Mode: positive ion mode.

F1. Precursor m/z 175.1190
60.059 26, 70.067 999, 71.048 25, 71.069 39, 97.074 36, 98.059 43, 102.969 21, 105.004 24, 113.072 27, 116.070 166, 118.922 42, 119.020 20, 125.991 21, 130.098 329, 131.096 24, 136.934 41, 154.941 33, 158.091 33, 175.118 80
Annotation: Ion formula C6H15N4O2+; adduct and structure open. This scan alone may not settle the call. Much of the strong signal is not assigned to this ion. Observed at 14 s.

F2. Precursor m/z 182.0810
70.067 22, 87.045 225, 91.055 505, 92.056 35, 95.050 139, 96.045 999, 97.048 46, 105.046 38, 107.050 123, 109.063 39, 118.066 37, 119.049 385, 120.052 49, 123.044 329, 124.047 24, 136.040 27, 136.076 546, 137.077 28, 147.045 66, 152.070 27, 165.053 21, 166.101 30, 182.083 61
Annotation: Likely Tyrosine, NC(Cc1ccc(O)cc1)C(=O)O (C9H11NO3, [M+H]+). Observed at 20 s.
Assigned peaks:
- 87.045: C4H7O2+ (loss of C5H5NO)
- 91.055: C7H7+ benzyl/tropylium
- 95.050: C6H7O+ (loss of C3H5NO2)
- 96.045: C5H6NO+ (loss of C4H6O2)
- 107.050: C7H7O+ hydroxybenzyl
- 119.049: C8H7O+ (loss of CH5NO2)
- 123.044: C7H7O2+ (loss of C2H5NO)
- 136.076: C8H10NO+ tyrosine immonium
- 147.045: C9H7O2+ (loss of H2O + NH3)
- 182.083: C9H12NO3+ (precursor)
Chance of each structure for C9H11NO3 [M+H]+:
- Tyrosine, NC(Cc1ccc(O)cc1)C(=O)O (0.83)
- none of these (0.17)

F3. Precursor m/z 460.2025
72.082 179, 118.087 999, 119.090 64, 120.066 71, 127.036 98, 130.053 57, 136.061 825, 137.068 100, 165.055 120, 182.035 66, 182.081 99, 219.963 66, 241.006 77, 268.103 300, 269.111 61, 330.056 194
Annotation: Tentative composition C17H34NO13+. This ion alone may not settle the call. Observed at 21 s.
Assigned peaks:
- 118.087: C5H12NO2+
- 120.066: C4H10NO3+
- 136.061: C4H10NO4+
- 165.055: C9H9O3+
- 182.081: C9H12NO3+
- 268.103: C9H18NO8+

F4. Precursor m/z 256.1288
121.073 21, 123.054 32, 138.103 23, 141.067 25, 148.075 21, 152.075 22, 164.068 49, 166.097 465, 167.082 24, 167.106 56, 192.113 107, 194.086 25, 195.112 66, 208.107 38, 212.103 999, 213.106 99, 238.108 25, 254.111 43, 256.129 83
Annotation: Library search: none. Candidate ion formulas, none certain: C11H18N3O4+ (67% of fragment height). Mass differences fit CH2O2 + H2O to 192.113. Small ions: 166.097 C8H12N3O+. Observed at 27 s.

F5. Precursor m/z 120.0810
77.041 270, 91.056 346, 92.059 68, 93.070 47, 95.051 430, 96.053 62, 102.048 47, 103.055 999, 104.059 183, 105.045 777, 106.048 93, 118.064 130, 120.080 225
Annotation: Ion formula C8H10N+; adduct and structure open. This scan alone may not settle the call. Much of the strong signal is not assigned to this ion. Observed at 32 s.

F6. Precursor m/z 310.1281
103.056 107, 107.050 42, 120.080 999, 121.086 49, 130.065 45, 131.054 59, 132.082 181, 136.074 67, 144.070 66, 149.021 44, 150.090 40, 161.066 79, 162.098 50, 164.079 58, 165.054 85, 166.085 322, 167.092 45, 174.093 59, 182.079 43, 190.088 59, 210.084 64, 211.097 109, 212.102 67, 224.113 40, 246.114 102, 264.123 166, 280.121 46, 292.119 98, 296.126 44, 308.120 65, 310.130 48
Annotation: C15H20NO6+; most likely C15H19NO6 as [M+H]+. No structure assigned. Likely class: Carboxylic acids and derivatives. This scan alone may not settle the call. Observed at 34 s.
Assigned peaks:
- 107.050: C7H7O+
- 120.080: C8H10N+
- 130.065: C9H8N+
- 132.082: C9H10N+
- 165.054: C9H9O3+
- 167.092: C6H15O5+
- 211.097: C11H15O4+ (loss of C4H5NO2)
- 264.123: C14H18NO4+ (loss of CH2O2)
- 292.119: C15H18NO5+ (loss of H2O)
- 310.130: C15H20NO6+ (precursor)
Chance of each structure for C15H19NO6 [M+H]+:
- CC(CCC(=O)NC(Cc1ccc(O)cc1)C(=O)O)C(=O)O (in silico) (0.06)
- O=C(O)CCCCC(=O)NC(Cc1ccc(O)cc1)C(=O)O (in silico) (0.06)
- none of these (0.88)

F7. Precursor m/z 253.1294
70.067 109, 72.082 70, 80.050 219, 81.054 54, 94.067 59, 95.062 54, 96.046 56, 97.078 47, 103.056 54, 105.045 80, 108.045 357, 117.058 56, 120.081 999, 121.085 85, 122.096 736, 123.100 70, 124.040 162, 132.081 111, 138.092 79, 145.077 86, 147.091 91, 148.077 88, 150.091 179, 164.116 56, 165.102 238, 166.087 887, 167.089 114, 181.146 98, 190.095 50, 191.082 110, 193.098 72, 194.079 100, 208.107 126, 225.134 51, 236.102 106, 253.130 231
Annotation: C11H17N4O3+; most likely C11H16N4O3 as [M+H]+. No structure assigned. Observed at 43 s.
Assigned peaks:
- 72.082: C4H10N+
- 80.050: C5H6N+
- 105.045: C6H5N2+
- 108.045: C6H6NO+
- 120.081: C8H10N+
- 122.096: C8H12N+
- 124.040: C6H6NO2+
- 132.081: C9H10N+
- 138.092: C8H12NO+
- 145.077: C9H9N2+
- 150.091: C9H12NO+
- 165.102: C9H13N2O+ (loss of C2H4N2O2)
- 166.087: C9H12NO2+ (loss of C2H5N3O)
- 181.146: C9H17N4+ (loss of C2O3)
- 191.082: C10H11N2O2+ (loss of CH6N2O)
- 193.098: C10H13N2O2+ (loss of CH4N2O)
- 194.079: C8H10N4O2+•
- 225.134: C10H17N4O2+ (loss of CO)
- 253.130: C11H17N4O3+ (precursor)

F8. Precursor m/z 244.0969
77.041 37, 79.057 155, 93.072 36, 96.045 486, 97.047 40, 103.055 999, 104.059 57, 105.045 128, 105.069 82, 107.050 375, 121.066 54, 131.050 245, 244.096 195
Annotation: Tentative composition C14H14NO3+. This ion alone may not settle the call. Observed at 172 s.
Assigned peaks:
- 96.045: C5H6NO+
- 103.055: C8H7+
- 105.069: C8H9+
- 131.050: C9H7O+
- 244.096: C14H14NO3+ (precursor)

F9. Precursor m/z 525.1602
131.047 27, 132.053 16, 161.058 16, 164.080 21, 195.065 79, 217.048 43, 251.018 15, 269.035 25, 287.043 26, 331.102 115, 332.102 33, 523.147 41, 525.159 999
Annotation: C22H30NaO13+; most likely C22H30O13 as [M+Na]+. No structure assigned. This ion alone may not settle the call. Observed at 205 s.
Assigned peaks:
- 131.047: C7H8NaO+
- 161.058: C8H10NaO2+
- 195.065: C10H11O4+
- 217.048: C10H10NaO4+
- 251.018: C11H7O7+
- 331.102: C14H19O9+
- 525.159: C22H30NaO13+ (precursor)

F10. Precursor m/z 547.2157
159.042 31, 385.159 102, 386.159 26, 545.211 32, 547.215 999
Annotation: Tentative composition C26H36NaO11+. Observed at 223 s.

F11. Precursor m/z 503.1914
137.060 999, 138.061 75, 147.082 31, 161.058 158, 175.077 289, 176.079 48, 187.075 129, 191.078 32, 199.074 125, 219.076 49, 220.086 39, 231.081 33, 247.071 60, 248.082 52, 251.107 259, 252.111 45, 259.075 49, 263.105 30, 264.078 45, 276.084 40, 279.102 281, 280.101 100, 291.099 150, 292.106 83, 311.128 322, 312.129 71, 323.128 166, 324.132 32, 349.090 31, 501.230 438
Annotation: C26H31O10+; most likely C26H30O10 as [M+H]+. No structure assigned. This scan alone may not settle the call. Observed at 230 s.
Assigned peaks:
- 137.060: C8H9O2+
- 187.075: C12H11O2+
- 251.107: C17H15O2+
- 259.075: C18H11O2+
- 279.102: C18H15O3+
- 311.128: C19H19O4+
- 323.128: C20H19O4+

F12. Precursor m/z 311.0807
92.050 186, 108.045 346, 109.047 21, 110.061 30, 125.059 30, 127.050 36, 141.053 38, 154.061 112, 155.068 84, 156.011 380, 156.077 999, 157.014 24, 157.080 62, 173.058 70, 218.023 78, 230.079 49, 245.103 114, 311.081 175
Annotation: Likely Sulfadimethoxine, COc1cc(NS(=O)(=O)c2ccc(N)cc2)nc(OC)n1 (C12H14N4O4S, [M+H]+). Observed at 267 s.
Assigned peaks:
- 92.050: C6H6N+
- 108.045: C6H6NO+
- 154.061: C6H8N3O2+
- 156.011: C6H6NO2S+
- 156.077: C6H10N3O2+
- 218.023: C6H8N3O4S+ (loss of C6H7N)
- 245.103: C12H13N4O2+ (loss of H2O2S)
- 311.081: C12H15N4O4S+ (precursor)
Chance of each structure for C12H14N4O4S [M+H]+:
- Sulfadimethoxine, COc1cc(NS(=O)(=O)c2ccc(N)cc2)nc(OC)n1 (0.79)
- sulphamoprine, COc1cc(OC)nc(NS(=O)(=O)c2ccc(N)cc2)n1 (0.09)
- Sulfadoxine, COc1ncnc(NS(=O)(=O)c2ccc(N)cc2)c1OC (0.05)
- none of these (0.07)

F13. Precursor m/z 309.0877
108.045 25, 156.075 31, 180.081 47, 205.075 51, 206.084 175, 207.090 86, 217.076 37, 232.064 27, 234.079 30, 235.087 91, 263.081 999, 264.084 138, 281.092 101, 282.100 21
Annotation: Likely Flazin, O=C(O)c1cc2c([nH]c3ccccc32)c(-c2ccc(CO)o2)n1 (C17H12N2O4, [M+H]+). Observed at 279 s.
Assigned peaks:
- 180.081: C13H10N+
- 206.084: C14H10N2+•
- 235.087: C15H11N2O+ (loss of C2H2O3)
- 263.081: C16H11N2O2+ (loss of CH2O2)
- 281.092: C16H13N2O3+ (loss of CO)
Chance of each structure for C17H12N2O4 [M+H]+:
- Flazin, O=C(O)c1cc2c([nH]c3ccccc32)c(-c2ccc(CO)o2)n1 (0.81)
- none of these (0.19)

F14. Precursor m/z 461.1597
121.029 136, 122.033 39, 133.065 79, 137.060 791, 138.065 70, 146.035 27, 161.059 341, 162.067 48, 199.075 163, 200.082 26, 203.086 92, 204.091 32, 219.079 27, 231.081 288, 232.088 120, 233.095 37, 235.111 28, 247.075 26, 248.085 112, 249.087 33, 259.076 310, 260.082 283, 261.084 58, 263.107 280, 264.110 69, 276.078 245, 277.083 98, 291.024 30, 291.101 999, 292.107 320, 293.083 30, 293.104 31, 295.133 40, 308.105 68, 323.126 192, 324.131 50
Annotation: C27H25O7+; most likely C27H24O7 as [M+H]+. No structure assigned. Observed at 328 s.
Assigned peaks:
- 121.029: C7H5O2+
- 133.065: C9H9O+
- 137.060: C8H9O2+
- 161.059: C10H9O2+
- 199.075: C13H11O2+
- 203.086: C16H11+
- 231.081: C17H11O+
- 232.088: C17H12O+•
- 259.076: C18H11O2+
- 263.107: C18H15O2+
- 276.078: C18H12O3+•
- 291.101: C19H15O3+
- 295.133: C19H19O3+

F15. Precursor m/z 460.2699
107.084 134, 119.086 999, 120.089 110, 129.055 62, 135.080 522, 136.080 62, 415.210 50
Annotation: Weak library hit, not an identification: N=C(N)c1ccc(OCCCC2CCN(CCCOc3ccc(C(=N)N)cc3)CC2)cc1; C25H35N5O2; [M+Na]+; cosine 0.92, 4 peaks. No formula scored well. Small ions: 135.080 C9H11O+, 129.055 C6H9O3+, 119.086 C9H11+. Observed at 383 s.

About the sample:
Source given for the study: food metagenome
Acquired on: maXis
Preparation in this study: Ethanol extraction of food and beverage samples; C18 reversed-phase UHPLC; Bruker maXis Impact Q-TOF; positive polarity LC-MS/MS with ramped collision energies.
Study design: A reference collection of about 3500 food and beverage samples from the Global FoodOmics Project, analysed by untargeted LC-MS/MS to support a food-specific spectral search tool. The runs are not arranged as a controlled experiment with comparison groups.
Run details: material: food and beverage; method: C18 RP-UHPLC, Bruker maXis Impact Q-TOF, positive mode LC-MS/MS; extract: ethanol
Data set: Global Foodomics dataset 3500
Keywords: food
